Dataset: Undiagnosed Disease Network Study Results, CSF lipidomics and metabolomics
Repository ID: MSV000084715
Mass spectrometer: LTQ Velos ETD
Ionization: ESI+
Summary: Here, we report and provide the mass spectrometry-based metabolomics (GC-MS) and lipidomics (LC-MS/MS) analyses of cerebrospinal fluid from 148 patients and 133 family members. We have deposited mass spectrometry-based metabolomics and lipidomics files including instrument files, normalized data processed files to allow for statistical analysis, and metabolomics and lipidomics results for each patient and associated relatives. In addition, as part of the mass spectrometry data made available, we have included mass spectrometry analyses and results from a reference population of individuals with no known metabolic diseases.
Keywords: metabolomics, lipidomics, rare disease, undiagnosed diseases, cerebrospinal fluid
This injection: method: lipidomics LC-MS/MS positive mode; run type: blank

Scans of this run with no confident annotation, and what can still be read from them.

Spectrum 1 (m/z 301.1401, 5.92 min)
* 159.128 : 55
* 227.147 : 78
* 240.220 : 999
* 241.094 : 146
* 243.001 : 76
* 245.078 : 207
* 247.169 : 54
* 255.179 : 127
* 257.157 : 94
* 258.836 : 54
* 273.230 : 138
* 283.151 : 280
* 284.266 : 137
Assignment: Composition C16H22NaO4+; not identified further. This ion alone may not settle the call.

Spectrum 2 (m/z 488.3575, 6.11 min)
* 121.064 : 441 = C8H9O+
* 133.086 : 999
* 147.080 : 131 = C10H11O+
* 149.095 : 28
* 151.893 : 22
* 163.113 : 25
* 165.091 : 866 = C10H13O2+
* 167.106 : 36
* 177.112 : 295
* 182.153 : 20
* 191.105 : 54 = C12H15O2+
* 209.117 : 352 = C12H17O3+
* 227.126 : 28
* 233.190 : 481 = C16H25O+ (piece *CCOc1ccc(C(C)(C)CC(C)(C)C)cc1)
* 259.205 : 29
* 271.153 : 126 = C14H23O5+
* 277.216 : 881
* 315.179 : 120 = C16H27O6+
* 321.241 : 73
* 327.909 : 22
* 359.206 : 853 = C18H31O7+ (piece *c1ccc(OCCOCCOCCOCCOCCOCCO)cc1)
* 371.162 : 116
* 372.166 : 87
* 376.174 : 34
* 471.330 : 174 = C26H47O7+
Assignment: Likely CC(C)(C)CC(C)(C)c1ccc(OCCOCCOCCOCCOCCOCCO)cc1 (C26H46O7, [M+NH4]+). Likely class: Benzene and substituted derivatives.
Ranked candidates for C26H46O7 [M+NH4]+: CC(C)(C)CC(C)(C)c1ccc(OCCOCCOCCOCCOCCOCCO)cc1 0.73 | none of these 0.27

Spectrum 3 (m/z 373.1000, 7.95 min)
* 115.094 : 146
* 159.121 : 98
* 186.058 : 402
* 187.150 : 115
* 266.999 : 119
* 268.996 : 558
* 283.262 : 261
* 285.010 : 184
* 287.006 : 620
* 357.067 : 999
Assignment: Formula candidates: C22H17N2O2S+ 0.23.

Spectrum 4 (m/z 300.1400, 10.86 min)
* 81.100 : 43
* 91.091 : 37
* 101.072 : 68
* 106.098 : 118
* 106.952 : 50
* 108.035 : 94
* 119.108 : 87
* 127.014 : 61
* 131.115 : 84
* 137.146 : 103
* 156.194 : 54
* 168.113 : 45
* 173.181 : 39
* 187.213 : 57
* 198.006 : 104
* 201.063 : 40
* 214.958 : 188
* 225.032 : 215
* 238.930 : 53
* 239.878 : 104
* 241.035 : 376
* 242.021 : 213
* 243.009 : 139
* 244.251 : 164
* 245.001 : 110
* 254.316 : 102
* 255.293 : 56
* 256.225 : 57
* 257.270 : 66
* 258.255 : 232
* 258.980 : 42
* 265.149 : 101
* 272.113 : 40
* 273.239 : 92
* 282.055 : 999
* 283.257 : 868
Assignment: By mass alone: 106.098 C3H12N3O+, 101.072 C4H9N2O+.

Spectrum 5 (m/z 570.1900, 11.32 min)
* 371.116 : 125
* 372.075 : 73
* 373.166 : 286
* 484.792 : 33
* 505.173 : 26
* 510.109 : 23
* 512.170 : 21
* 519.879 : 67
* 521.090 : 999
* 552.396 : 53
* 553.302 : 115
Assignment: Best ion formula, uncertain: C28H32N3O8S+. This scan alone may not settle the call. Much of the strong signal is not assigned to this ion.

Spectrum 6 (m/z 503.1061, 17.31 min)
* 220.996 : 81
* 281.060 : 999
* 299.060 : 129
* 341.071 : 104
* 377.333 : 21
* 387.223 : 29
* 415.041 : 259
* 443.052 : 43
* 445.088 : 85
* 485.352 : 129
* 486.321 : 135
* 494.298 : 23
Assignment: Reads as siloxane background ion. This scan alone may not settle the call.

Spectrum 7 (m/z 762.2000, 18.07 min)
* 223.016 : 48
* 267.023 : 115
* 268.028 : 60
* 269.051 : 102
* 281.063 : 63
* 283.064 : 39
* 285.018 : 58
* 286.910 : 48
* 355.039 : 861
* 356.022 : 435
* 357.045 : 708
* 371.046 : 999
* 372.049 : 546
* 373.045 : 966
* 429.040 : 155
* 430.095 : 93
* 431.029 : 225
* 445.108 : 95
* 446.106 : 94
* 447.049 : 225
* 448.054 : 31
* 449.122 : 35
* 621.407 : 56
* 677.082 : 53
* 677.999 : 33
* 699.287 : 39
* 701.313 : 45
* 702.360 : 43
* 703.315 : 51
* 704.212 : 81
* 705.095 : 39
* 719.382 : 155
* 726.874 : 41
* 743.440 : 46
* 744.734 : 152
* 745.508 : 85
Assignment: Reads as siloxane background ion. This scan alone may not settle the call.

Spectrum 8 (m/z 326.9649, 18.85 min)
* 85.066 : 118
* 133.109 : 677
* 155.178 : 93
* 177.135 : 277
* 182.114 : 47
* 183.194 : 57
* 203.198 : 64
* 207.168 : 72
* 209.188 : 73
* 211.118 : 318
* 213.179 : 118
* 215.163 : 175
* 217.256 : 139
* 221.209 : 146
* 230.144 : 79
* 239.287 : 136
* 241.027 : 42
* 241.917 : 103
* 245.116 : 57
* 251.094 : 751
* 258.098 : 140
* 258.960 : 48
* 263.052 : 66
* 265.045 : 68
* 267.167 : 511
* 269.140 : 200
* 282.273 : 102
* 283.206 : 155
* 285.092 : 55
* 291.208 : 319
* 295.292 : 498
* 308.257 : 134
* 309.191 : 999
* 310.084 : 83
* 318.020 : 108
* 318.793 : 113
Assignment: By mass alone: 85.066 C5H9O+.
